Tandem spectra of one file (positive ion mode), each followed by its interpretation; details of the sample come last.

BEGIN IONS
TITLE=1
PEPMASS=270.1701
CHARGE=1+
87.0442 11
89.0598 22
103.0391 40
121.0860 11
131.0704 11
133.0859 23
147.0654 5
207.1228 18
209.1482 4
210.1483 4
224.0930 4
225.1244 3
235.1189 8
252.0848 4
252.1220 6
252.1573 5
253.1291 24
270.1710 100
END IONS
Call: Best ion formula, uncertain: C14H24NO4+. Confidence 0.75. Retention 159 s.
Peaks:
m/z 87.0442 C4H7O2+ (C10H17NO2 lost)
m/z 103.0391 C4H7O3+ (C10H17NO lost)
m/z 121.0860 C5H13O3+ (C9H11NO lost)
m/z 131.0704 C6H11O3+ (C8H13NO lost)
m/z 147.0654 C6H11O4+ (C8H13N lost)
m/z 210.1483 C12H20NO2+ (C2H4O2 lost)
m/z 270.1710 C14H24NO4+ precursor

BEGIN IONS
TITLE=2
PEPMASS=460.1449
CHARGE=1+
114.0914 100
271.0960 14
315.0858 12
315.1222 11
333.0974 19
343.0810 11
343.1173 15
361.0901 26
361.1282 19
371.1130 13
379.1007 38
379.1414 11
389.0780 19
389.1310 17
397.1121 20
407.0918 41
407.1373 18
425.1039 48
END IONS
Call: Low-mass fragments fit 114.0914 C6H12NO+. Retention 164 s.

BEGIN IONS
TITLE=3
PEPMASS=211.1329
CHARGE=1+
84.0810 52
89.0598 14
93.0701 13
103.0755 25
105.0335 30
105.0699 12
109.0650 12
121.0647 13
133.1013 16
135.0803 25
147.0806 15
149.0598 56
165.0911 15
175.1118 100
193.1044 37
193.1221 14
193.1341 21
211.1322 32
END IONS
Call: Precursor loses H2O to 193.1221, 2 H2O to 175.1118, C2H6O to 165.0911. Low-mass fragments fit 135.0803 C9H11O+, 133.1013 C10H13+, 121.0647 C8H9O+, 109.0650 C7H9O+, 105.0699 C8H9+, 103.0755 C5H11O2+, 93.0701 C7H9+, 89.0598 C4H9O2+. Retention 171 s.

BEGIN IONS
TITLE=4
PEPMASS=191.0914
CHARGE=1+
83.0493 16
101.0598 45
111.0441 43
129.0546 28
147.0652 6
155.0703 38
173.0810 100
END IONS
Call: Tentatively 6-(2-hydroxyethoxy)-6-oxohexanoic acid, O=C(O)CCCCC(=O)OCCO (C8H14O5, [M+H]+). Confidence 0.52. Retention 179 s.
Ranked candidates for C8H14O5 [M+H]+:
6-(2-hydroxyethoxy)-6-oxohexanoic acid, O=C(O)CCCCC(=O)OCCO 0.52
5-(2-hydroxy-1,3-dioxolan-2-yl)pentanoic acid, O=C(O)CCCCC1(O)OCCO1 0.03
other 0.45
Peaks:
m/z 83.0493 C5H7O+ (C3H8O4 lost)
m/z 101.0598 C5H9O2+ (C3H6O3 lost)
m/z 111.0441 C6H7O2+ (C2H8O3 lost)
m/z 129.0546 C6H9O3+ (C2H6O2 lost)
m/z 147.0652 C6H11O4+ (C2H4O lost)
m/z 155.0703 C8H11O3+ (2 H2O lost)
m/z 173.0810 C8H13O4+ (H2O lost)

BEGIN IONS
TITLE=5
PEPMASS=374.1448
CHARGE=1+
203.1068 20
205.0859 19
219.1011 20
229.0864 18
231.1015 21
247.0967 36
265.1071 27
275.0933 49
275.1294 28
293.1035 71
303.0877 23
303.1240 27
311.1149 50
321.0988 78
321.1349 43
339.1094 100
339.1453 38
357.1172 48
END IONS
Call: C16H24NO9+; most likely C16H20O9 as [M+NH4]+. No structure assigned. Retention 198 s.

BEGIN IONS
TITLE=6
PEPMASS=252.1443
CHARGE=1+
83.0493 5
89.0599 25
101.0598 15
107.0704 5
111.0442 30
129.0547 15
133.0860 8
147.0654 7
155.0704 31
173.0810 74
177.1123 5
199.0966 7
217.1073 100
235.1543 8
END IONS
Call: [M+NH4]+ of C10H18O6; a weak lead is 6-[2-(2-hydroxyethoxy)ethoxy]-6-oxohexanoic acid, O=C(O)CCCCC(=O)OCCOCCO or something close to it. Confidence 0.52. Retention 234 s.
Ranked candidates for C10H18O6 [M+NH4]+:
6-[2-(2-hydroxyethoxy)ethoxy]-6-oxohexanoic acid, O=C(O)CCCCC(=O)OCCOCCO 0.41
bis(2-hydroxyethyl) hexanedioate, O=C(CCCCC(=O)OCCO)OCCO 0.22
bis(2-hydroxyethyl) 3-methylpentanedioate, CC(CC(=O)OCCO)CC(=O)OCCO 0.04
other 0.33
Peaks:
m/z 83.0493 C5H7O+ (C5H15NO5 lost)
m/z 89.0599 C4H9O2+ (C6H13NO4 lost)
m/z 101.0598 C5H9O2+ (C5H13NO4 lost)
m/z 107.0704 C4H11O3+ (C6H11NO3 lost)
m/z 111.0442 C6H7O2+ (C4H15NO4 lost)
m/z 129.0547 C6H9O3+ (C4H13NO3 lost)
m/z 133.0860 C6H13O3+ (C4H9NO3 lost)
m/z 147.0654 C6H11O4+ (C4H11NO2 lost)
m/z 155.0704 C8H11O3+ (C2H11NO3 lost)
m/z 173.0810 C8H13O4+ (C2H9NO2 lost)
m/z 177.1123 C8H17O4+ (C2H5NO2 lost)
m/z 199.0966 C10H15O4+ (2 H2O + NH3 lost)
m/z 217.1073 C10H17O5+ (H2O + NH3 lost)

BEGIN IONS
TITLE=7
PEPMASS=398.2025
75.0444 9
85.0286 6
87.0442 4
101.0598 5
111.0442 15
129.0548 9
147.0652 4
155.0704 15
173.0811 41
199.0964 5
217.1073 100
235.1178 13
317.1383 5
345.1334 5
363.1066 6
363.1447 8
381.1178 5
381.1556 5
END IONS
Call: Best ion formula, uncertain: C16H32NO10+. Confidence 0.85. Retention 239 s.
Peaks:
m/z 75.0444 C3H7O2+
m/z 85.0286 C4H5O2+
m/z 101.0598 C5H9O2+
m/z 111.0442 C6H7O2+
m/z 129.0548 C6H9O3+
m/z 147.0652 C6H11O4+
m/z 155.0704 C8H11O3+
m/z 173.0811 C8H13O4+
m/z 199.0964 C10H15O4+ (C6H17NO6 lost)
m/z 217.1073 C10H17O5+ (C6H15NO5 lost)
m/z 235.1178 C10H19O6+ (C6H13NO4 lost)

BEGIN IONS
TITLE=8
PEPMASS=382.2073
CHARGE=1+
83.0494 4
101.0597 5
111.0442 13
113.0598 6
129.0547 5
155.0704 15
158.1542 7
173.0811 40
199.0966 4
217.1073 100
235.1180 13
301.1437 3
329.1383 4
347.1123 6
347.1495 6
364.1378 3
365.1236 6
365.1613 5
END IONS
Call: Best ion formula, uncertain: C16H32NO9+. Confidence 0.81. Retention 257 s.
Peaks:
m/z 83.0494 C5H7O+
m/z 101.0597 C5H9O2+
m/z 111.0442 C6H7O2+
m/z 113.0598 C6H9O2+
m/z 129.0547 C6H9O3+
m/z 155.0704 C8H11O3+
m/z 158.1542 C9H20NO+
m/z 173.0811 C8H13O4+
m/z 199.0966 C10H15O4+ (C6H17NO5 lost)
m/z 217.1073 C10H17O5+ (C6H15NO4 lost)
m/z 235.1180 C10H19O6+ (C6H13NO3 lost)

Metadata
Source given for the study: environmental samples
Acquired on: Q Exactive
This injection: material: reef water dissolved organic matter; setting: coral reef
Title: Moorea2021 Diel PearlJam Recharge
Tags: Coral reefs, DOM
MassIVE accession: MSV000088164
